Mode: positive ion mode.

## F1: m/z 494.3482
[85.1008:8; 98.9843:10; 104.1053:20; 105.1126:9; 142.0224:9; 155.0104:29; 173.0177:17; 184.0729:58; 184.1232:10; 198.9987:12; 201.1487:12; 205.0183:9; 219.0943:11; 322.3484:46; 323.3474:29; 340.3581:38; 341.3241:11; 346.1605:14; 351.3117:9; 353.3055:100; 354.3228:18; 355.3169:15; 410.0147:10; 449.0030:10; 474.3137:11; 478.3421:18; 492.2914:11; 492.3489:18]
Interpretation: By mass alone: 105.1126 C3H13N4+, 85.1008 C6H13+. Eluted at 6.2 min.

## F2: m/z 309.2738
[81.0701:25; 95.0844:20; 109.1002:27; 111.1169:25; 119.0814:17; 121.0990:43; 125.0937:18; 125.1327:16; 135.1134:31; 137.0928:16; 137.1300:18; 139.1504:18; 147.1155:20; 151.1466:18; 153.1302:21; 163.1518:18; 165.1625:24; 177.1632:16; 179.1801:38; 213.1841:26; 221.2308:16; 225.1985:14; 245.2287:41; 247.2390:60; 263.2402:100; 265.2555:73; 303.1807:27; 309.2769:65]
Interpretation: By mass alone: 81.0701 C6H9+. Eluted at 0.9 min.

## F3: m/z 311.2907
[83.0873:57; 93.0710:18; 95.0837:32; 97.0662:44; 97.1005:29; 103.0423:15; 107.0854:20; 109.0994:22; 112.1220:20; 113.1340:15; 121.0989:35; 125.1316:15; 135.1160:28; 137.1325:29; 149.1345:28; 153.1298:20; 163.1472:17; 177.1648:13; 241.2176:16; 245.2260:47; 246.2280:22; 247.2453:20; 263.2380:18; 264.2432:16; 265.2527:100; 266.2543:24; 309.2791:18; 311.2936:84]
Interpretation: By mass alone: 107.0854 C8H11+, 97.1005 C7H13+, 93.0710 C7H9+. Eluted at 1.7 min.

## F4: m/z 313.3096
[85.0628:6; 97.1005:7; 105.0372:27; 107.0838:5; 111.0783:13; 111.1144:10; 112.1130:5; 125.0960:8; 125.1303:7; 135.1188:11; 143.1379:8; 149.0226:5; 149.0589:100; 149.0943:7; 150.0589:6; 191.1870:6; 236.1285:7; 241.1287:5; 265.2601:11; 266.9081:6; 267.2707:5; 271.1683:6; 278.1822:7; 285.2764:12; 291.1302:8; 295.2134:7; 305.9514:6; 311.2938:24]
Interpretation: Ion formula probably C20H41O2+. Eluted at 2.8 min.

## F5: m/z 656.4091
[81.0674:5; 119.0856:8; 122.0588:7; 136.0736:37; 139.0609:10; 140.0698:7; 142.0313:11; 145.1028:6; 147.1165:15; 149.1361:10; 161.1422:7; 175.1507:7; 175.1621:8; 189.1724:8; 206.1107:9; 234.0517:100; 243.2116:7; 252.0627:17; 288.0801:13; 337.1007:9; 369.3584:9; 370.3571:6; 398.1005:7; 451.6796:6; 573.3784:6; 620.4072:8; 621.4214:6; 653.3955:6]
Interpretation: By mass alone: 147.1165 C11H15+, 119.0856 C9H11+. Eluted at 6.0 min.

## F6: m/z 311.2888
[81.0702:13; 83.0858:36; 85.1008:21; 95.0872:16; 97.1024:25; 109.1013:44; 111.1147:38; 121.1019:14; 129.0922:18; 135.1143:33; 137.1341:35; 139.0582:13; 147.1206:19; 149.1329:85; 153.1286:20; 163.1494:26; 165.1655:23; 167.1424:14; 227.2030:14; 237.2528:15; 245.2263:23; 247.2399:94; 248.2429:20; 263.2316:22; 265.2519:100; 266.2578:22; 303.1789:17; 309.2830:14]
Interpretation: By mass alone: 109.1013 C8H13+, 97.1024 C7H13+, 85.1008 C6H13+, 83.0858 C6H11+, 81.0702 C6H9+. Eluted at 0.8 min.

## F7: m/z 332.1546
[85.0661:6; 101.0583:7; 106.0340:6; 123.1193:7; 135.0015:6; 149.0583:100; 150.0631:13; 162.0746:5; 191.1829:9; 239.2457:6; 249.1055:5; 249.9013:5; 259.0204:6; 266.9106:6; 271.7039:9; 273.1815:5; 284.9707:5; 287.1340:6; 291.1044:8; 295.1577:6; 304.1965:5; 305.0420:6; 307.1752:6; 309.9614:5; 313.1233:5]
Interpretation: By mass alone: 85.0661 C5H9O+. Eluted at 2.7 min.

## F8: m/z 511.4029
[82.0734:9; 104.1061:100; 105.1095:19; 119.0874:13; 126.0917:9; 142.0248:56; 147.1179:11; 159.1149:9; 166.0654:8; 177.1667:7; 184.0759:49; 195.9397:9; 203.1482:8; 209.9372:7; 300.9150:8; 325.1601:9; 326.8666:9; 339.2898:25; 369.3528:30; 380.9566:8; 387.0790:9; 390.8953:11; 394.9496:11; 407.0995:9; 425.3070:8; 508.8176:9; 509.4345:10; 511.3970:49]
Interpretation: By mass alone: 147.1179 C11H15+, 104.1061 C5H14NO+. Possible markers: 104.1061 (choline). Eluted at 5.3 min.

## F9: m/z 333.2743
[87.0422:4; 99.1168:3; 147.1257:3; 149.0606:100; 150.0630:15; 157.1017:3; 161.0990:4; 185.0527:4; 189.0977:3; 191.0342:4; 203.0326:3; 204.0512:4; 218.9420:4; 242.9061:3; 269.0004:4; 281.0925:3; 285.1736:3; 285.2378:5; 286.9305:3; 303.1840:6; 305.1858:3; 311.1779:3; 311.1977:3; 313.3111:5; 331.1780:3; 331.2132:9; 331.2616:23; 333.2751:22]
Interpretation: Tentative formulas, best first: C17H37N2O4+ 0.27. Eluted at 1.0 min.

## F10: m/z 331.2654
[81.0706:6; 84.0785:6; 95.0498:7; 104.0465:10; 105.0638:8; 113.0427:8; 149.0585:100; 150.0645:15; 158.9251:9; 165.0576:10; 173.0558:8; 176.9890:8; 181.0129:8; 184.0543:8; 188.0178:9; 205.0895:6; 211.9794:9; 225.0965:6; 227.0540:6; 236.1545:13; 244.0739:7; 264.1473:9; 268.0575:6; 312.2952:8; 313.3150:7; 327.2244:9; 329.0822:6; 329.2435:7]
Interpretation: By mass alone: 95.0498 C6H7O+, 81.0706 C6H9+. Eluted at 2.5 min.

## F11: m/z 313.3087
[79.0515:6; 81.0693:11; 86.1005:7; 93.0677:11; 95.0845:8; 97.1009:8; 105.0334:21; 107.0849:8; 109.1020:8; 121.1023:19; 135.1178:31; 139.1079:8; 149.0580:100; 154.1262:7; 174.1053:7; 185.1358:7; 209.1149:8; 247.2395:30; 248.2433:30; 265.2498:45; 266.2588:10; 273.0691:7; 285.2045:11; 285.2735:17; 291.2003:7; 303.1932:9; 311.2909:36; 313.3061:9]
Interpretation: By mass alone: 109.1020 C8H13+, 97.1009 C7H13+. Eluted at 1.0 min.

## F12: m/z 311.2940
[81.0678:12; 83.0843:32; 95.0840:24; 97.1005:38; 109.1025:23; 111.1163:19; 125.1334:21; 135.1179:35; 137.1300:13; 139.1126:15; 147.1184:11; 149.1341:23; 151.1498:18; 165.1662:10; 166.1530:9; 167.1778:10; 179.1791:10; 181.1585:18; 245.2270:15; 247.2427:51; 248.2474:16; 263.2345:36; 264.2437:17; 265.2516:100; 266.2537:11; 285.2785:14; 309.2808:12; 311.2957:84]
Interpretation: A weak lead: FA 18:1 ethyl ester, C20H38O2, [M+H]+. Eluted at 0.5 min.
Peak formulas, by exact mass: 311.2957 = precursor; 285.2785 = C18H37O2+ (loss of C2H2); 265.2516 = C18H33O+ (loss of C2H6O); 247.2427 = C18H31+ (loss of C2H8O2); 245.2270 = C18H29+ (loss of C2H10O2); 181.1585 = C12H21O+; 179.1791 = C13H23+; 139.1126 = C9H15O+; 135.1179 = C10H15+; 125.1334 = C9H17+; 111.1163 = C8H15+; 109.1025 = C8H13+; 97.1005 = C7H13+; 83.0843 = C6H11+

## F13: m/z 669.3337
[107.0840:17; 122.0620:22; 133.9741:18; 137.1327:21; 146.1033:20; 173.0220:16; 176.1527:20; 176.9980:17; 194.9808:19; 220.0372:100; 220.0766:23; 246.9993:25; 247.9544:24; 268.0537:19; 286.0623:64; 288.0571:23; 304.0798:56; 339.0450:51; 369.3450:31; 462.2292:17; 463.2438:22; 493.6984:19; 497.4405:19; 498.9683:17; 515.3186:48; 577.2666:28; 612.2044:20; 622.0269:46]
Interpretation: By mass alone: 137.1327 C10H17+. Eluted at 5.9 min.

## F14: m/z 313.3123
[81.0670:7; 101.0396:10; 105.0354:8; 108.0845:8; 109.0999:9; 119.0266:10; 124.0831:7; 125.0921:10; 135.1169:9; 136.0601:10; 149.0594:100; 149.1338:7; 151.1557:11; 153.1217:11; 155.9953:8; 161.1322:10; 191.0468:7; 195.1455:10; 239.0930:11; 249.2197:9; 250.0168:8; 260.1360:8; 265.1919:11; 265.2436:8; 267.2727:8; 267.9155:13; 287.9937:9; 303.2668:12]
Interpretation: By mass alone: 101.0396 C8H5+. Eluted at 4.1 min.

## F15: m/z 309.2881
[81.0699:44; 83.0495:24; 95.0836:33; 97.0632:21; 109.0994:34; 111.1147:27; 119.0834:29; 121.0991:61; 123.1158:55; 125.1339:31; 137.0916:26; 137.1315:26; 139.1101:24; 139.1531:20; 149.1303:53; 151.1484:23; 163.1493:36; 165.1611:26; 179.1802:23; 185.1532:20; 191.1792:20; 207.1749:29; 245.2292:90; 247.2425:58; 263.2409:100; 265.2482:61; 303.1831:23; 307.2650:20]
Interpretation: By mass alone: 151.1484 C11H19+, 81.0699 C6H9+. Eluted at 1.2 min.

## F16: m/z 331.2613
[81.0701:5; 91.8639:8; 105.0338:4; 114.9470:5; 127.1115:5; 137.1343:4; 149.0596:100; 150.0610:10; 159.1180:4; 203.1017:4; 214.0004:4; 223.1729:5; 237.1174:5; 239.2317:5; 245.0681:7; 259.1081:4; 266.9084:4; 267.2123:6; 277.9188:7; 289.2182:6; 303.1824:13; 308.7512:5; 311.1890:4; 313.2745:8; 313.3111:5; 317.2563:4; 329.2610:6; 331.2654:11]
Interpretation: Tentative formulas, best first: C22H35O2+ 0.13. Eluted at 0.7 min.

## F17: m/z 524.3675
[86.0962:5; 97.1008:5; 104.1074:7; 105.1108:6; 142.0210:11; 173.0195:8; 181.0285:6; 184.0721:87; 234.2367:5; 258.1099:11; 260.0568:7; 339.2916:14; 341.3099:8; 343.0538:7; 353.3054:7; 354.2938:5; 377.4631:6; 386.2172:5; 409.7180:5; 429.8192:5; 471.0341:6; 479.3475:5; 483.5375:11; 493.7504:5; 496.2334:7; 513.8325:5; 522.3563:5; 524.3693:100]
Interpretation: Ion formula C26H55NO7P+; adduct and structure open. A better scan would help confirm this. Eluted at 5.6 min.
Peak formulas, by exact mass: 524.3693 = precursor; 479.3475 = C25H52O6P+ (loss of CH3NO); 353.3054 = C22H41O3+; 258.1099 = C8H21NO6P+; 184.0721 = C5H15NO4P+; 104.1074 = C5H14NO+; 97.1008 = C7H13+; 86.0962 = C5H12N+

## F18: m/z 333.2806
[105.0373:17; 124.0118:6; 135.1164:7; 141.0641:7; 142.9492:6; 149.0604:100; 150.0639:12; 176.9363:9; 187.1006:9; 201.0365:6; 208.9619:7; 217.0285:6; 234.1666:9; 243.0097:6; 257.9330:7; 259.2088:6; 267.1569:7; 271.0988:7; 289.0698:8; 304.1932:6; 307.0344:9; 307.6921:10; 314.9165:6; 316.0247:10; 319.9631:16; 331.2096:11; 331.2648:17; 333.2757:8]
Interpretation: Tentative formulas, best first: C22H37O2+ 0.09. Eluted at 2.9 min.

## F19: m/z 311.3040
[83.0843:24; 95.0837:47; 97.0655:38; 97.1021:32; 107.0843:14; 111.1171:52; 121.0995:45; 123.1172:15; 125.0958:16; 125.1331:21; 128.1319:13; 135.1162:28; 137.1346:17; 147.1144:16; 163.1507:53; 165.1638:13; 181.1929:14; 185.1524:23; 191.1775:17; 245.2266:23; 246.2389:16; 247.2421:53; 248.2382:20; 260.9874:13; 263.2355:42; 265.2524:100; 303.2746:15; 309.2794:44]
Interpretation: By mass alone: 165.1638 C12H21+, 125.1331 C9H17+, 123.1172 C9H15+, 111.1171 C8H15+, 97.1021 C7H13+, 83.0843 C6H11+. Eluted at 1.1 min.

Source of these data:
MS platform: impact
Study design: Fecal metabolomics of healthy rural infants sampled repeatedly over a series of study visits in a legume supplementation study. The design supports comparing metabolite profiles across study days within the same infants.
Run details: method: C18 reverse phase, ESI positive, Maxis Impact HD; run type: blank
Dataset: Malawi Legume Study
Accession: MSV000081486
